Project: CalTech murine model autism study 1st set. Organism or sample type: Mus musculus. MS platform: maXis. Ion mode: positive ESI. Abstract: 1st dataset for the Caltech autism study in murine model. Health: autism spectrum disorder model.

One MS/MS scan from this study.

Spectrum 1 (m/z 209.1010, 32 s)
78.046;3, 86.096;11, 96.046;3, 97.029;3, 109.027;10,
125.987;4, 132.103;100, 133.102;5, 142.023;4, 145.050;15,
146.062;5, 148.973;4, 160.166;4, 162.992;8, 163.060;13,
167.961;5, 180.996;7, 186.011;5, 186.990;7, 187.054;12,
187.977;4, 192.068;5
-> Losses from the precursor: C2H6O to 163.060. By mass alone: 133.102 C10H13+, 86.096 C5H12N+.
